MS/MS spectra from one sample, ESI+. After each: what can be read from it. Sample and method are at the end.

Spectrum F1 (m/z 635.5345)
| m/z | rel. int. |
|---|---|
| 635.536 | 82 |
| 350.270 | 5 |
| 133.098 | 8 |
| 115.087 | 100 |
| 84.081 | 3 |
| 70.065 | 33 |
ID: Ion formula probably C38H71N2O5+. Elutes at 21.7 min.
Annotated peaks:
635.536 C38H71N2O5+ precursor
350.270 C21H36NO3+
133.098 C5H13N2O2+
115.087 C5H11N2O+
70.065 C4H8N+
Ranked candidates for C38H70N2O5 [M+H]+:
6% CCCCCC=CCC=CCCCCCCCCCCCC(=O)OC(CCCC)CCCCCC(=O)NC(CCCN)C(=O)O
4% CCCCCCC=CCC=CCCCCCCCC(=O)OC(CCCCCC)CCCCCCC(=O)NC(CCCN)C(=O)O
4% CCCCCC=CCC=CCCCCCCCCCC(=O)OC(CCCCCC)CCCCCC(=O)NC(CCCN)C(=O)O
4% CCCCCCC=CCC=CCCCCCCCCCC(=O)OC(CCCCC)CCCCCC(=O)NC(CCCN)C(=O)O
82% none of these

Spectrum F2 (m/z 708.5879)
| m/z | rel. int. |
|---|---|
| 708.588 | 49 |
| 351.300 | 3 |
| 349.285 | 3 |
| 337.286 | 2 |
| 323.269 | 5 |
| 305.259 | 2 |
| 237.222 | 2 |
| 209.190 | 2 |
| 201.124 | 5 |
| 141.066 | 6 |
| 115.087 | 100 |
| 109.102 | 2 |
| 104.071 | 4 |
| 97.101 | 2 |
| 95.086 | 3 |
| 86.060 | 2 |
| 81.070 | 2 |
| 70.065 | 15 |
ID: Small ions: 141.066 C6H9N2O2+, 115.087 C5H11N2O+, 70.065 C4H8N+. Ranked ion formulas (unconfirmed): C41H78N3O6+ (score 0.11, explains 100%). Elutes at 21.7 min.

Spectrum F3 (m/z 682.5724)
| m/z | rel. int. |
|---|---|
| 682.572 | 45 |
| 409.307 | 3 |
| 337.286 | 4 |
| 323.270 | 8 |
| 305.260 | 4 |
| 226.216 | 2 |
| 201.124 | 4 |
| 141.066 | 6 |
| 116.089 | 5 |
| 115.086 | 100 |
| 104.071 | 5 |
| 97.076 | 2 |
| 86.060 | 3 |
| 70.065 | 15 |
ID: Ion formula probably C39H76N3O6+. This ion alone may not settle the call. Elutes at 21.7 min.
Annotated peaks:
682.572 C39H76N3O6+ precursor
337.286 C20H37N2O2+
323.270 C19H35N2O2+
305.260 C19H33N2O+
201.124 C9H17N2O3+
141.066 C6H9N2O2+
115.086 C5H11N2O+
104.071 C4H10NO2+
70.065 C4H8N+

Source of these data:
Organism: Vibrio
Mass spectrometer: impact II
Medium: agar
Strain: MmMc-T24
Extract: Lyophilized
Study: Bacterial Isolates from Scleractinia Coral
